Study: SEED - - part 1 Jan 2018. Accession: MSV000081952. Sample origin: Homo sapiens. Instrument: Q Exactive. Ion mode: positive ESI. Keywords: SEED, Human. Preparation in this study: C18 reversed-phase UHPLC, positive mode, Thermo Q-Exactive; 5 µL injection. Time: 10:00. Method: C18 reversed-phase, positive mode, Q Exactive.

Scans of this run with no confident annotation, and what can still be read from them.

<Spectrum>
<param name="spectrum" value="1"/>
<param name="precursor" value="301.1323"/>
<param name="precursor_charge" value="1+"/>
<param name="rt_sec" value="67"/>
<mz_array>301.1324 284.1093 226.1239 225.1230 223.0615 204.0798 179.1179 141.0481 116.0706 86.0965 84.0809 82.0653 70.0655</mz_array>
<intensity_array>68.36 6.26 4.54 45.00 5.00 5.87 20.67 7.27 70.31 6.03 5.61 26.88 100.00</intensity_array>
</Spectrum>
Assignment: Formula candidates: C12H21N4O3S+ (91% of fragment height). If right, neutral C12H20N4O3S, [M+H]+. Assuming C12H21N4O3S+: assigned ions: 225.1230 C11H17N2O3+, 204.0798 C7H14N3O2S+, 179.1179 C10H15N2O+, 141.0481 C6H9N2S+, 116.0706 C5H10NO2+, 86.0965 C5H12N+, 84.0809 C5H10N+, 82.0653 C5H8N+, 70.0655 C4H8N+.

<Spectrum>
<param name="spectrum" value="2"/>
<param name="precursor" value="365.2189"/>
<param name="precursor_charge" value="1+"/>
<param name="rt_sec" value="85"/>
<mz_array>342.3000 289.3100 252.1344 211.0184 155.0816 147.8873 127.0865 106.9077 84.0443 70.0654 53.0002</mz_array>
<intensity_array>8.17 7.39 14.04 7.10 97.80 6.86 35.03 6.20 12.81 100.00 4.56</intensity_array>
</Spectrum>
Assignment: Fragments with one fitting formula: 155.0816 C7H11N2O2+, 127.0865 C6H11N2O+, 84.0443 C4H6NO+, 70.0654 C4H8N+. Possible markers: 70.0654 (proline immonium). Formula candidates: C18H29N4O4+ (68% of fragment height).

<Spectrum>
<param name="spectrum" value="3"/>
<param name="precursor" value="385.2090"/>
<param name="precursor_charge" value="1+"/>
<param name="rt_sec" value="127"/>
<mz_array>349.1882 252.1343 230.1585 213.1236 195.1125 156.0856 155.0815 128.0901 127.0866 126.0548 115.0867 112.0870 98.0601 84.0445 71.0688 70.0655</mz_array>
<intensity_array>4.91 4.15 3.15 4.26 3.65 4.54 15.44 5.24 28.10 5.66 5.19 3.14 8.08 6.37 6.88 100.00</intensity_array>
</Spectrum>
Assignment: Fragments with one fitting formula: 155.0815 C7H11N2O2+, 127.0866 C6H11N2O+, 115.0867 C5H11N2O+, 98.0601 C5H8NO+, 84.0445 C4H6NO+, 70.0655 C4H8N+. Possible markers: 70.0655 (proline immonium).

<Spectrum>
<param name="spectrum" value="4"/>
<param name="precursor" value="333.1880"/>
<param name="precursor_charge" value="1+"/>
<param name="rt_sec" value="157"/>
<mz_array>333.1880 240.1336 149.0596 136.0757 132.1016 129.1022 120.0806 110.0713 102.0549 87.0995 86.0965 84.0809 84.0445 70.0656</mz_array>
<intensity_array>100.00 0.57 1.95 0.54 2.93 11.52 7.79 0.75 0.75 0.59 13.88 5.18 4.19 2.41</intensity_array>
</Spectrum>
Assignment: Fragments with one fitting formula: 129.1022 C6H13N2O+, 120.0806 C8H10N+, 110.0713 C5H8N3+, 102.0549 C4H8NO2+, 86.0965 C5H12N+, 84.0809 C5H10N+, 84.0445 C4H6NO+, 70.0656 C4H8N+. Possible markers: 120.0806 (phenylalanine immonium), 86.0965 (leucine or isoleucine immonium), 84.0809 (lysine or pipecolate immonium). Formula candidates: C12H25N6O5+ (97% of fragment height).

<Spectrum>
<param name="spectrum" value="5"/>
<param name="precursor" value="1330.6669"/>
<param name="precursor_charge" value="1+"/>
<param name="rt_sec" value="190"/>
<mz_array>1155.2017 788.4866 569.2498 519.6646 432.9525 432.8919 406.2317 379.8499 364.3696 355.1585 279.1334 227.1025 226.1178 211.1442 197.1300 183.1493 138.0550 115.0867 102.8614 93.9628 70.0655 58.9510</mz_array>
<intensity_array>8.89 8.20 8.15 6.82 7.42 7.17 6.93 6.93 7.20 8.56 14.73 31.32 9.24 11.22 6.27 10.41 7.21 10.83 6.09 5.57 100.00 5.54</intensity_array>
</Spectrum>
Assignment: Fragments with one fitting formula: 138.0550 C7H8NO2+, 115.0867 C5H11N2O+, 70.0655 C4H8N+. Possible markers: 70.0655 (proline immonium).

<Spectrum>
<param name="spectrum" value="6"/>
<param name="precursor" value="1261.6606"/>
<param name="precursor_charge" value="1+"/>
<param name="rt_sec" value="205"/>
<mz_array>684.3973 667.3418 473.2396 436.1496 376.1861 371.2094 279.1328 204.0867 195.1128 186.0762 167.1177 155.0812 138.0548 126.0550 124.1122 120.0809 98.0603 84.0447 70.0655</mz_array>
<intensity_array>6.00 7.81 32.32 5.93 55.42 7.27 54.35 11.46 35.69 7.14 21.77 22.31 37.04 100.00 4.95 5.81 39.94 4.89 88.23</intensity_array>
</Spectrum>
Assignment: Best ion formula, uncertain: C65H89N12O14+.
Annotated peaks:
- 70.0655: C4H8N+
- 84.0447: C4H6NO+
- 98.0603: C5H8NO+
- 120.0809: C8H10N+
- 124.1122: C8H14N+
- 126.0550: C6H8NO2+
- 138.0548: C7H8NO2+
- 155.0812: C7H11N2O2+
- 167.1177: C9H15N2O+
- 186.0762: C8H12NO4+
- 195.1128: C10H15N2O2+
- 204.0867: C8H14NO5+
- 376.1861: C19H26N3O5+

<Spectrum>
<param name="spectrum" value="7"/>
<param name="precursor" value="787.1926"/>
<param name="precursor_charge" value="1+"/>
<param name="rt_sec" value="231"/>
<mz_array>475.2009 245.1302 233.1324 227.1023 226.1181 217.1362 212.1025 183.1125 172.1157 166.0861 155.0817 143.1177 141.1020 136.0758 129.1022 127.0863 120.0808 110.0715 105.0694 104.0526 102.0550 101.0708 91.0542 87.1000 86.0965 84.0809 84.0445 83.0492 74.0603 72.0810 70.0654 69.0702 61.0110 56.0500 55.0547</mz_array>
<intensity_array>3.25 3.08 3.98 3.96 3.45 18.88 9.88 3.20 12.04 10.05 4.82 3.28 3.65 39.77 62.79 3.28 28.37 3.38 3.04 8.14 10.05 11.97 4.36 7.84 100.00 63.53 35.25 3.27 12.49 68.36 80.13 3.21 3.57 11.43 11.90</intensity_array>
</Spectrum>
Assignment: Fragments with one fitting formula: 136.0758 C8H10NO+, 129.1022 C6H13N2O+, 120.0808 C8H10N+, 102.0550 C4H8NO2+, 101.0708 C4H9N2O+, 86.0965 C5H12N+, 84.0809 C5H10N+, 84.0445 C4H6NO+, 74.0603 C3H8NO+, 72.0810 C4H10N+, 70.0654 C4H8N+, 56.0500 C3H6N+, 55.0547 C4H7+. Possible markers: 136.0758 (tyrosine immonium), 120.0808 (phenylalanine immonium), 86.0965 (leucine or isoleucine immonium).

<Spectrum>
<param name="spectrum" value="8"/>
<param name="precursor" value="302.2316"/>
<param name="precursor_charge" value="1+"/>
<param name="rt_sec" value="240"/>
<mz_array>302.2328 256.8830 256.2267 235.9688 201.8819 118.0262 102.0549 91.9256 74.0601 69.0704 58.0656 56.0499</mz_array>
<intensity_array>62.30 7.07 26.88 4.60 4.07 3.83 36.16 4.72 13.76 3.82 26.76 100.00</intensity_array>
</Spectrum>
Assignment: Precursor loses CH2O2 to 256.2267. Formula candidates: C16H32NO4+ (79% of fragment height). If right, neutral C16H31NO4, [M+H]+. Assuming C16H32NO4+: peaks explained: 256.2267 C15H30NO2+, 102.0549 C4H8NO2+, 74.0601 C3H8NO+, 58.0656 C3H8N+, 56.0499 C3H6N+.

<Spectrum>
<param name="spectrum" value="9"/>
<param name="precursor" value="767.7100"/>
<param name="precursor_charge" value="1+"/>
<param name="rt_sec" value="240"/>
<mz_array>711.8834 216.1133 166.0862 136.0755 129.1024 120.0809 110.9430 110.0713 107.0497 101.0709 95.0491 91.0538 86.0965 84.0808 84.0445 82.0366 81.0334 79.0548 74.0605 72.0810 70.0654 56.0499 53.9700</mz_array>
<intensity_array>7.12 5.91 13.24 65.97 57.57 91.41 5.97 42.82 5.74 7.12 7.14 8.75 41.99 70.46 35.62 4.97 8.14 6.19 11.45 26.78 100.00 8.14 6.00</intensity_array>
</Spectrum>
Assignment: Fragments with one fitting formula: 129.1024 C6H13N2O+, 120.0809 C8H10N+, 110.0713 C5H8N3+, 107.0497 C7H7O+, 101.0709 C4H9N2O+, 95.0491 C6H7O+, 91.0538 C7H7+, 86.0965 C5H12N+, 84.0808 C5H10N+, 84.0445 C4H6NO+, 81.0334 C5H5O+, 79.0548 C6H7+, 74.0605 C3H8NO+, 72.0810 C4H10N+, 70.0654 C4H8N+, 56.0499 C3H6N+. Possible markers: 120.0809 (phenylalanine immonium), 110.0713 (histidine immonium), 86.0965 (leucine or isoleucine immonium).

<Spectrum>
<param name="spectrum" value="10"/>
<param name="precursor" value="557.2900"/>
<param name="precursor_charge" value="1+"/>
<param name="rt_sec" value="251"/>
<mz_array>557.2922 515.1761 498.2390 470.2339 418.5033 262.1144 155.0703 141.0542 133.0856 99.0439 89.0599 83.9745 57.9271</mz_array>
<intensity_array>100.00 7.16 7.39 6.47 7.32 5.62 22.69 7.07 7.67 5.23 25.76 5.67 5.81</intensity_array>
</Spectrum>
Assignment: [M+Na]+ of C26H46O11; best candidate, uncertain: OCCOCCOCCOCCOCCOCCOCCOCCOCCOCCOc1ccccc1. Likely class: Phenol ethers. Another ion of the same compound would help confirm this.
Annotated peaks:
- 89.0599: C4H9O2+
- 99.0439: C5H7O2+
- 133.0856: C6H13O3+
- 141.0542: C7H9O3+
- 155.0703: C8H11O3+
- 557.2922: C26H46NaO11+ (precursor)

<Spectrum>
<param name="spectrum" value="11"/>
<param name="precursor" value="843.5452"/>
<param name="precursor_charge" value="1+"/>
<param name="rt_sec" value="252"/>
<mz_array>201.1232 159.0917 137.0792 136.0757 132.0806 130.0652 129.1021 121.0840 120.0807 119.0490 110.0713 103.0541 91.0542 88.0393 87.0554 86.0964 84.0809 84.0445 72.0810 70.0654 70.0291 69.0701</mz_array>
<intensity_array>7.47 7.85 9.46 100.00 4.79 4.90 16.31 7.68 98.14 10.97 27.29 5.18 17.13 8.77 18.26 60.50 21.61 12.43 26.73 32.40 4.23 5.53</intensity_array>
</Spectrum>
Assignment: Fragments with one fitting formula: 159.0917 C10H11N2+, 136.0757 C8H10NO+, 120.0807 C8H10N+, 110.0713 C5H8N3+, 103.0541 C8H7+, 91.0542 C7H7+, 88.0393 C3H6NO2+, 87.0554 C3H7N2O+, 86.0964 C5H12N+, 84.0809 C5H10N+, 84.0445 C4H6NO+, 72.0810 C4H10N+, 70.0654 C4H8N+, 69.0701 C5H9+. Possible markers: 136.0757 (tyrosine immonium), 120.0807 (phenylalanine immonium), 110.0713 (histidine immonium).

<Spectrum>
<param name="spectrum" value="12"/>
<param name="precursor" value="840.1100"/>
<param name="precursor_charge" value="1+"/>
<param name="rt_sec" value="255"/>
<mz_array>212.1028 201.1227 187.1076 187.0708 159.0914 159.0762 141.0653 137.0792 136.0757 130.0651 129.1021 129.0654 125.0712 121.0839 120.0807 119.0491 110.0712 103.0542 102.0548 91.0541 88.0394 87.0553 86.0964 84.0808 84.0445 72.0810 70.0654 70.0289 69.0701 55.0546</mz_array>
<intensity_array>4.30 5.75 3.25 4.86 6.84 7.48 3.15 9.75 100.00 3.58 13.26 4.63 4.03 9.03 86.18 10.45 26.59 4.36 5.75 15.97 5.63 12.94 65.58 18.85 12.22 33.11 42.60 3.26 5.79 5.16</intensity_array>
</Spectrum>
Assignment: Fragments with one fitting formula: 159.0914 C10H11N2+, 159.0762 C6H11N2O3+, 136.0757 C8H10NO+, 120.0807 C8H10N+, 110.0712 C5H8N3+, 102.0548 C4H8NO2+, 91.0541 C7H7+, 88.0394 C3H6NO2+, 87.0553 C3H7N2O+, 86.0964 C5H12N+, 84.0808 C5H10N+, 84.0445 C4H6NO+, 72.0810 C4H10N+, 70.0654 C4H8N+, 69.0701 C5H9+, 55.0546 C4H7+. Possible markers: 136.0757 (tyrosine immonium), 120.0807 (phenylalanine immonium), 110.0712 (histidine immonium).

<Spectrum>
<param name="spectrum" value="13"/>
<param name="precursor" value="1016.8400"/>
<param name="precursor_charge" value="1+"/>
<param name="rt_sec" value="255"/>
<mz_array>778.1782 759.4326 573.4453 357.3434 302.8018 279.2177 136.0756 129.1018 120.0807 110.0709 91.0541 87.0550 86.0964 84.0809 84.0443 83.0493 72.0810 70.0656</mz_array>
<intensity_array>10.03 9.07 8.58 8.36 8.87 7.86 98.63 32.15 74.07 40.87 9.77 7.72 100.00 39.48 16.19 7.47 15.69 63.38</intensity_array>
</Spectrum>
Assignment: Fragments with one fitting formula: 120.0807 C8H10N+, 110.0709 C5H8N3+, 91.0541 C7H7+, 87.0550 C3H7N2O+, 86.0964 C5H12N+, 84.0809 C5H10N+, 84.0443 C4H6NO+, 83.0493 C5H7O+, 72.0810 C4H10N+, 70.0656 C4H8N+. Possible markers: 120.0807 (phenylalanine immonium), 110.0709 (histidine immonium), 86.0964 (leucine or isoleucine immonium).

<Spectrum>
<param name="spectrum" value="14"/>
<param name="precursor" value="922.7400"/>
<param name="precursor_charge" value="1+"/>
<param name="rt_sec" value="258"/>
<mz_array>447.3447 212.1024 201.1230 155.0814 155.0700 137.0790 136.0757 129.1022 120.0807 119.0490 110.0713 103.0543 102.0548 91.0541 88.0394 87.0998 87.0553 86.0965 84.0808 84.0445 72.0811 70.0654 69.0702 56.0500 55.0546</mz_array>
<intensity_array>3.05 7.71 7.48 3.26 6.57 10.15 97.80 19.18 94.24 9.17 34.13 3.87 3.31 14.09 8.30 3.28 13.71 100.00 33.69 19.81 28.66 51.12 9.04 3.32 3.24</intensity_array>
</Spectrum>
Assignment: Fragments with one fitting formula: 136.0757 C8H10NO+, 129.1022 C6H13N2O+, 120.0807 C8H10N+, 110.0713 C5H8N3+, 91.0541 C7H7+, 88.0394 C3H6NO2+, 87.0553 C3H7N2O+, 86.0965 C5H12N+, 84.0808 C5H10N+, 84.0445 C4H6NO+, 72.0811 C4H10N+, 70.0654 C4H8N+, 69.0702 C5H9+. Possible markers: 136.0757 (tyrosine immonium), 120.0807 (phenylalanine immonium), 110.0713 (histidine immonium).

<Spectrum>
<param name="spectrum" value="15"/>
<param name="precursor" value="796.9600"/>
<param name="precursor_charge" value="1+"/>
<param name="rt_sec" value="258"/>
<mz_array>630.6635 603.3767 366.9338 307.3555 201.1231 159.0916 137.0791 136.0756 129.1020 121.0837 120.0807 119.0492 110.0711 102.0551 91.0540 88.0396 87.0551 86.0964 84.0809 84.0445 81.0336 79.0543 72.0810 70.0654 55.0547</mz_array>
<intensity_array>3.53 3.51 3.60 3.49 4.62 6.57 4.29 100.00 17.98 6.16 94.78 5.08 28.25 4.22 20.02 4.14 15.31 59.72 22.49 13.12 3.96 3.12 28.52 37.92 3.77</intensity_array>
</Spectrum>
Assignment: Fragments with one fitting formula: 159.0916 C10H11N2+, 120.0807 C8H10N+, 110.0711 C5H8N3+, 91.0540 C7H7+, 87.0551 C3H7N2O+, 86.0964 C5H12N+, 84.0809 C5H10N+, 84.0445 C4H6NO+, 72.0810 C4H10N+, 70.0654 C4H8N+. Possible markers: 120.0807 (phenylalanine immonium), 110.0711 (histidine immonium), 91.0540 (benzyl or tropylium).

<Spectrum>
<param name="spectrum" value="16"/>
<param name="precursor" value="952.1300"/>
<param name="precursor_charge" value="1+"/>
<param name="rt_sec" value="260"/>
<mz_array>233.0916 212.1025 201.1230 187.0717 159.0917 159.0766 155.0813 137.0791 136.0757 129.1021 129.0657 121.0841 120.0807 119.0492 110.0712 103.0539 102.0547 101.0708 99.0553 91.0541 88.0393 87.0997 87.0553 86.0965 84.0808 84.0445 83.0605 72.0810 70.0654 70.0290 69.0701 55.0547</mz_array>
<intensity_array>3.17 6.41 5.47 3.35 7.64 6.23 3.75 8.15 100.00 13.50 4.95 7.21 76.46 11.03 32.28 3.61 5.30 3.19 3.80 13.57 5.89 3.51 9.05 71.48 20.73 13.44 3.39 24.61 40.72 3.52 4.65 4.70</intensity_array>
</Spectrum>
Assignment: Fragments with one fitting formula: 159.0917 C10H11N2+, 159.0766 C6H11N2O3+, 136.0757 C8H10NO+, 120.0807 C8H10N+, 110.0712 C5H8N3+, 102.0547 C4H8NO2+, 91.0541 C7H7+, 88.0393 C3H6NO2+, 87.0553 C3H7N2O+, 86.0965 C5H12N+, 84.0808 C5H10N+, 84.0445 C4H6NO+, 72.0810 C4H10N+, 70.0654 C4H8N+. Possible markers: 136.0757 (tyrosine immonium), 120.0807 (phenylalanine immonium), 110.0712 (histidine immonium).
